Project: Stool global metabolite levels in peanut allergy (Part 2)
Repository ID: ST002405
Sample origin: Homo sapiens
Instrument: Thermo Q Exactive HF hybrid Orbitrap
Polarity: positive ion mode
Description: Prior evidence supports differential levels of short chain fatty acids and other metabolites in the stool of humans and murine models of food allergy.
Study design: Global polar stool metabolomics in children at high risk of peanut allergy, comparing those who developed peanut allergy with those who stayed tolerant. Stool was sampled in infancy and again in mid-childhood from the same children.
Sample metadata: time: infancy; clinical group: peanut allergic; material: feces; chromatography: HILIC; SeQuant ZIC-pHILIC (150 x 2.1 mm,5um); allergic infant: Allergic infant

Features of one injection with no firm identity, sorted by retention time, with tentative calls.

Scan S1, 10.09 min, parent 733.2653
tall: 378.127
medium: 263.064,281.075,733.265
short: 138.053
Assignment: Ion formula probably C30H42N6NaO14+. Another ion of the same compound would help confirm this.
Peaks:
  281.075 = C10H14N2NaO6+
  733.265 = C30H42N6NaO14+ precursor

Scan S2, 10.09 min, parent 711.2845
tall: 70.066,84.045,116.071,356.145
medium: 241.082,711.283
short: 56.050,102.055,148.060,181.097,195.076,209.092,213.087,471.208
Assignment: Ion formula probably C30H43N6O14+.
Peaks:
  70.066 = C4H8N+
  84.045 = C4H6NO+
  102.055 = C4H8NO2+
  116.071 = C5H10NO2+
  148.060 = C5H10NO4+
  241.082 = C10H13N2O5+
  711.283 = C30H43N6O14+ precursor

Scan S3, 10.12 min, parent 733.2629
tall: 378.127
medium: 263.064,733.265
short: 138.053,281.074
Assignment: Ion formula probably C30H42N6NaO14+. Another ion of the same compound would help confirm this.
Peaks:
  263.064 = C10H12N2NaO5+
  733.265 = C30H42N6NaO14+ precursor

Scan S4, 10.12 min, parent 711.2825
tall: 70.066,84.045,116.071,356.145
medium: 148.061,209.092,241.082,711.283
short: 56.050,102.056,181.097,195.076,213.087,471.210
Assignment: Ion formula probably C30H43N6O14+.
Peaks:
  70.066 = C4H8N+
  84.045 = C4H6NO+
  102.056 = C4H8NO2+
  116.071 = C5H10NO2+
  148.061 = C5H10NO4+
  209.092 = C10H13N2O3+
  241.082 = C10H13N2O5+
  711.283 = C30H43N6O14+ precursor

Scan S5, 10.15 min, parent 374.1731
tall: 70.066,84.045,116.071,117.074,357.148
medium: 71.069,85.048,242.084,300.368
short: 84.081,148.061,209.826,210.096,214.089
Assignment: Small ions: 116.071 C5H10NO2+, 84.045 C4H6NO+, 70.066 C4H8N+.

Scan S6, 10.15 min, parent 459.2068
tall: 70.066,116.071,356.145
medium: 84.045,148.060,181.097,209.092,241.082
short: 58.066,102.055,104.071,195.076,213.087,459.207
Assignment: Small ions: 116.071 C5H10NO2+, 84.045 C4H6NO+, 70.066 C4H8N+.

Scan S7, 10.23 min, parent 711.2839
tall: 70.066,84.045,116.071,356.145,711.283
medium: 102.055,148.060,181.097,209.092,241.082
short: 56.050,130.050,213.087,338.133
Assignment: Ion formula probably C30H43N6O14+.
Peaks:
  70.066 = C4H8N+
  84.045 = C4H6NO+
  102.055 = C4H8NO2+
  116.071 = C5H10NO2+
  148.060 = C5H10NO4+
  181.097 = C9H13N2O2+
  209.092 = C10H13N2O3+
  241.082 = C10H13N2O5+
  711.283 = C30H43N6O14+ precursor

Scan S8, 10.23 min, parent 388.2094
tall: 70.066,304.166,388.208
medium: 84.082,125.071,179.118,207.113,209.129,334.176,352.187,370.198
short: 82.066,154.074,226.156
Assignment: Ion C17H30N3O7+, likely [M+H]+ of C17H29N3O7; structure open. Class: Carboxylic acids and derivatives.
Peaks:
  70.066 = C4H8N+
  82.066 = C5H8N+
  84.082 = C5H10N+
  125.071 = C6H9N2O+
  154.074 = C7H10N2O2+•
  179.118 = C10H15N2O+
  207.113 = C11H15N2O2+
  209.129 = C11H17N2O2+
  304.166 = C16H22N3O3+ (CH8O4 lost)
  334.176 = C17H24N3O4+ (3 H2O lost)
  352.187 = C17H26N3O5+ (2 H2O lost)
  370.198 = C17H28N3O6+ (H2O lost)
  388.208 = C17H30N3O7+ precursor
Possible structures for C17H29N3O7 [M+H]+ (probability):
  O=C(CNCCCCC1NC(=O)C2CCCN2C1=O)C(O)C(O)C(O)CO (in silico), p=0.20
  other, p=0.80

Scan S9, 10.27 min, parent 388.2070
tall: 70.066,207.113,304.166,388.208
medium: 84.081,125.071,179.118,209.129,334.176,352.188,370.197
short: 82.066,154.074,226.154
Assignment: Ion C17H30N3O7+, likely [M+H]+ of C17H29N3O7; structure open. Class: Carboxylic acids and derivatives.
Peaks:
  70.066 = C4H8N+
  82.066 = C5H8N+
  84.081 = C5H10N+
  125.071 = C6H9N2O+
  154.074 = C7H10N2O2+•
  179.118 = C10H15N2O+
  207.113 = C11H15N2O2+
  209.129 = C11H17N2O2+
  226.154 = C11H20N3O2+
  304.166 = C16H22N3O3+ (CH8O4 lost)
  334.176 = C17H24N3O4+ (3 H2O lost)
  352.188 = C17H26N3O5+ (2 H2O lost)
  370.197 = C17H28N3O6+ (H2O lost)
  388.208 = C17H30N3O7+ precursor
Possible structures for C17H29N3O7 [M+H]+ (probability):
  O=C(CNCCCCC1NC(=O)C2CCCN2C1=O)C(O)C(O)C(O)CO (in silico), p=0.20
  other, p=0.80

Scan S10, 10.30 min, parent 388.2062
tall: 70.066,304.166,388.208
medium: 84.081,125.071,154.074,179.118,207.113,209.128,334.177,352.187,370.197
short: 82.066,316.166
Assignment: Ion C17H30N3O7+, likely [M+H]+ of C17H29N3O7; structure open. Class: Carboxylic acids and derivatives.
Peaks:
  70.066 = C4H8N+
  82.066 = C5H8N+
  84.081 = C5H10N+
  125.071 = C6H9N2O+
  154.074 = C7H10N2O2+•
  179.118 = C10H15N2O+
  207.113 = C11H15N2O2+
  209.128 = C11H17N2O2+
  304.166 = C16H22N3O3+ (CH8O4 lost)
  316.166 = C17H22N3O3+ (H8O4 lost)
  334.177 = C17H24N3O4+ (3 H2O lost)
  352.187 = C17H26N3O5+ (2 H2O lost)
  370.197 = C17H28N3O6+ (H2O lost)
  388.208 = C17H30N3O7+ precursor
Possible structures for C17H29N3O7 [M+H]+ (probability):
  O=C(CNCCCCC1NC(=O)C2CCCN2C1=O)C(O)C(O)C(O)CO (in silico), p=0.20
  other, p=0.80

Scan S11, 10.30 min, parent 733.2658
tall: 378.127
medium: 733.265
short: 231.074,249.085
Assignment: Ion C30H42N6NaO14+, likely [2M+Na]+ of C15H21N3O7; structure open. Another ion of the same compound would help confirm this.

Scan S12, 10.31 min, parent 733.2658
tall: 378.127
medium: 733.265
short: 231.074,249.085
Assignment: Ion C30H42N6NaO14+, likely [2M+Na]+ of C15H21N3O7; structure open. Another ion of the same compound would help confirm this.

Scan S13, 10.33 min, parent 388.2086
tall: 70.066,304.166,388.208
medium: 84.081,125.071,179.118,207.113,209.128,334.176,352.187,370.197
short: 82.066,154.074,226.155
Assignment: Ion C17H30N3O7+, likely [M+H]+ of C17H29N3O7; structure open. Class: Carboxylic acids and derivatives.
Peaks:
  70.066 = C4H8N+
  82.066 = C5H8N+
  84.081 = C5H10N+
  125.071 = C6H9N2O+
  154.074 = C7H10N2O2+•
  179.118 = C10H15N2O+
  207.113 = C11H15N2O2+
  209.128 = C11H17N2O2+
  226.155 = C11H20N3O2+
  304.166 = C16H22N3O3+ (CH8O4 lost)
  334.176 = C17H24N3O4+ (3 H2O lost)
  352.187 = C17H26N3O5+ (2 H2O lost)
  370.197 = C17H28N3O6+ (H2O lost)
  388.208 = C17H30N3O7+ precursor
Possible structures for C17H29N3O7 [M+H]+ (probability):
  O=C(CNCCCCC1NC(=O)C2CCCN2C1=O)C(O)C(O)C(O)CO (in silico), p=0.20
  other, p=0.80

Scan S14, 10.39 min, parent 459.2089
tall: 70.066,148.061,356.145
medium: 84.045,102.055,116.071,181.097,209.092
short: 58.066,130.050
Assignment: Ranked ion formulas (unconfirmed): C19H31N4O9+ 0.55. Top candidate: [M+H]+ of C19H30N4O9. If C19H31N4O9+: fragments: 356.145 C15H22N3O7+, 209.092 C10H13N2O3+, 181.097 C9H13N2O2+, 148.061 C5H10NO4+, 130.050 C5H8NO3+, 116.071 C5H10NO2+, 102.055 C4H8NO2+, 84.045 C4H6NO+, 70.066 C4H8N+.

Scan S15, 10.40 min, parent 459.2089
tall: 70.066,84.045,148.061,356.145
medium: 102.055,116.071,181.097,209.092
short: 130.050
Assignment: Small ions: 116.071 C5H10NO2+, 102.055 C4H8NO2+, 84.045 C4H6NO+.

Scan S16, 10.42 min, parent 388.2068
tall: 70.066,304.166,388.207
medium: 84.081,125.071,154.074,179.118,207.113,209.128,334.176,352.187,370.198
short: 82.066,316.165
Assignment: Ion C17H30N3O7+, likely [M+H]+ of C17H29N3O7; structure open. Class: Carboxylic acids and derivatives.
Peaks:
  70.066 = C4H8N+
  82.066 = C5H8N+
  84.081 = C5H10N+
  125.071 = C6H9N2O+
  154.074 = C7H10N2O2+•
  179.118 = C10H15N2O+
  207.113 = C11H15N2O2+
  209.128 = C11H17N2O2+
  304.166 = C16H22N3O3+ (CH8O4 lost)
  316.165 = C17H22N3O3+ (H8O4 lost)
  334.176 = C17H24N3O4+ (3 H2O lost)
  352.187 = C17H26N3O5+ (2 H2O lost)
  370.198 = C17H28N3O6+ (H2O lost)
  388.207 = C17H30N3O7+ precursor
Possible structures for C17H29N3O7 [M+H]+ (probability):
  O=C(CNCCCCC1NC(=O)C2CCCN2C1=O)C(O)C(O)C(O)CO (in silico), p=0.20
  other, p=0.80

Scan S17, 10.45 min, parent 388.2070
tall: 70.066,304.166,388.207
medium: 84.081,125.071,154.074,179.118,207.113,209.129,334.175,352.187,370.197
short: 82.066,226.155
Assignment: Ion C17H30N3O7+, likely [M+H]+ of C17H29N3O7; structure open. Class: Carboxylic acids and derivatives.
Peaks:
  70.066 = C4H8N+
  82.066 = C5H8N+
  84.081 = C5H10N+
  125.071 = C6H9N2O+
  154.074 = C7H10N2O2+•
  179.118 = C10H15N2O+
  207.113 = C11H15N2O2+
  209.129 = C11H17N2O2+
  226.155 = C11H20N3O2+
  304.166 = C16H22N3O3+ (CH8O4 lost)
  334.175 = C17H24N3O4+ (3 H2O lost)
  352.187 = C17H26N3O5+ (2 H2O lost)
  370.197 = C17H28N3O6+ (H2O lost)
  388.207 = C17H30N3O7+ precursor
Possible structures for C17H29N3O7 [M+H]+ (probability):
  O=C(CNCCCCC1NC(=O)C2CCCN2C1=O)C(O)C(O)C(O)CO (in silico), p=0.20
  other, p=0.80

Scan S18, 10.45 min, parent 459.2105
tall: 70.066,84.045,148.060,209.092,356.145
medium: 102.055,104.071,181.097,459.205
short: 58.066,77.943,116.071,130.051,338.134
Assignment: Small ions: 104.071 C4H10NO2+, 102.055 C4H8NO2+, 84.045 C4H6NO+.

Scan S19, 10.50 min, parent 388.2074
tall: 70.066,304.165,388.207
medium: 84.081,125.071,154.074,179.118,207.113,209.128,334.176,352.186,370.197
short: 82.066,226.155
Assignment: Ion C17H30N3O7+, likely [M+H]+ of C17H29N3O7; structure open. Class: Carboxylic acids and derivatives.
Peaks:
  70.066 = C4H8N+
  82.066 = C5H8N+
  84.081 = C5H10N+
  125.071 = C6H9N2O+
  154.074 = C7H10N2O2+•
  179.118 = C10H15N2O+
  207.113 = C11H15N2O2+
  209.128 = C11H17N2O2+
  226.155 = C11H20N3O2+
  304.165 = C16H22N3O3+ (CH8O4 lost)
  334.176 = C17H24N3O4+ (3 H2O lost)
  370.197 = C17H28N3O6+ (H2O lost)
  388.207 = C17H30N3O7+ precursor
Possible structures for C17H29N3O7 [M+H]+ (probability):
  O=C(CNCCCCC1NC(=O)C2CCCN2C1=O)C(O)C(O)C(O)CO (in silico), p=0.20
  other, p=0.80

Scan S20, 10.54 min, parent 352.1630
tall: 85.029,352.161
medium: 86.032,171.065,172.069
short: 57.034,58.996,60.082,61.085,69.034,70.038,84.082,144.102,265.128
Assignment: Small ions: 144.102 C7H14NO2+, 85.029 C4H5O2+, 69.034 C4H5O+, 60.082 C3H10N+.

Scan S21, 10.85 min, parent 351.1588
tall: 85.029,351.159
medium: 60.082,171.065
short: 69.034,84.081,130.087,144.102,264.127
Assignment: Ion formula probably C14H27N2O6S+.
Peaks:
  60.082 = C3H10N+
  69.034 = C4H5O+
  84.081 = C5H10N+
  85.029 = C4H5O2+
  130.087 = C6H12NO2+
  144.102 = C7H14NO2+
  171.065 = C8H11O4+
  351.159 = C14H27N2O6S+ precursor
Possible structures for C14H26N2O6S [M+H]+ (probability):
  CC(CC(=O)OC(CC(=O)[O-])C[N+](C)(C)C)SCC(N)C(=O)O (in silico), p=0.12
  other, p=0.88

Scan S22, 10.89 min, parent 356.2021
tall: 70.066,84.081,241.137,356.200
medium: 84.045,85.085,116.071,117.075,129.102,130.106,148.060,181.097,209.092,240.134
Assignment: Small ions: 129.102 C6H13N2O+, 116.071 C5H10NO2+, 84.081 C5H10N+, 84.045 C4H6NO+, 70.066 C4H8N+. The spectrum may be mixed.

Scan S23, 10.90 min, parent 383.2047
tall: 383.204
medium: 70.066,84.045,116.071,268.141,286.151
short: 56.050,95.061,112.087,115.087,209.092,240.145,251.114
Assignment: Ion C16H27N6O5+, likely [M+H]+ of C16H26N6O5; structure open. The spectrum may be mixed.
Peaks:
  70.066 = C4H8N+
  84.045 = C4H6NO+
  95.061 = C5H7N2+
  112.087 = C5H10N3+
  115.087 = C5H11N2O+
  116.071 = C5H10NO2+
  209.092 = C10H13N2O3+
  240.145 = C10H18N5O2+
  251.114 = C11H15N4O3+
  268.141 = C11H18N5O3+
  286.151 = C11H20N5O4+ (C5H7NO lost)
  383.204 = C16H27N6O5+ precursor
Possible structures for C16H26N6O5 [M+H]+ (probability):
  N=C(N)NCCCC(NC(=O)C1CCC(=O)N1)C(=O)N1CCCC1C(=O)O (in silico), p=0.15
  other, p=0.85

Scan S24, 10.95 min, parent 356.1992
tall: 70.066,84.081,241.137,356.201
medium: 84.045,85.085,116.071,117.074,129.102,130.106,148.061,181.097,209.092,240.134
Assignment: Small ions: 129.102 C6H13N2O+, 116.071 C5H10NO2+, 84.081 C5H10N+, 84.045 C4H6NO+, 70.066 C4H8N+. The spectrum may be mixed.

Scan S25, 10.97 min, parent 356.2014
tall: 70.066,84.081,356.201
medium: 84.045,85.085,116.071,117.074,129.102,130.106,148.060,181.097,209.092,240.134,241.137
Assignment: Ion C16H27N4O5+, likely [M+H]+ of C16H26N4O5; structure open. What was isolated is the M+1 isotope of that ion.

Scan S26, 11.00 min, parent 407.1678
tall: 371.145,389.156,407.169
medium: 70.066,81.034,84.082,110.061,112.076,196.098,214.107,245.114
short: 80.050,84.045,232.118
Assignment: Small ions: 112.076 C6H10NO+, 110.061 C6H8NO+, 84.082 C5H10N+. Ranked ion formulas (unconfirmed): C16H27N2O10+ 0.22. The spectrum may be mixed.

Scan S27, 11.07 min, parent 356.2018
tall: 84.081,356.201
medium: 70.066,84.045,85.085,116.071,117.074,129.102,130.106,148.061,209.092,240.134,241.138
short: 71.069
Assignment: Ion C16H27N4O5+, likely [M+H]+ of C16H26N4O5; structure open. What was isolated is the M+1 isotope of that ion. The spectrum may be mixed.

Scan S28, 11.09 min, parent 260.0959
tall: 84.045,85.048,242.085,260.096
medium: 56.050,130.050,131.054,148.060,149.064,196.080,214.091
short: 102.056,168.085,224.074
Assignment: Ion formula C10H15N2O6+; adduct and structure open. What was isolated is the M+1 isotope of that ion.

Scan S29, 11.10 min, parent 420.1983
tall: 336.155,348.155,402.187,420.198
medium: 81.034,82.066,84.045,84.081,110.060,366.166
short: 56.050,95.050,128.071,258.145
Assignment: Ion formula probably C17H30N3O9+.
Peaks:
  56.050 = C3H6N+
  81.034 = C5H5O+
  82.066 = C5H8N+
  84.045 = C4H6NO+
  84.081 = C5H10N+
  95.050 = C6H7O+
  110.060 = C6H8NO+
  128.071 = C6H10NO2+
  258.145 = C11H20N3O4+
  336.155 = C16H22N3O5+ (CH8O4 lost)
  348.155 = C17H22N3O5+ (H8O4 lost)
  366.166 = C17H24N3O6+ (3 H2O lost)
  402.187 = C17H28N3O8+ (H2O lost)
  420.198 = C17H30N3O9+ precursor
Possible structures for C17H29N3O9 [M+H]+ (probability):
  O=C1CCC(C(=O)NC(CCCCNCC(=O)C(O)C(O)C(O)CO)C(=O)O)N1 (in silico), p=0.15
  other, p=0.85
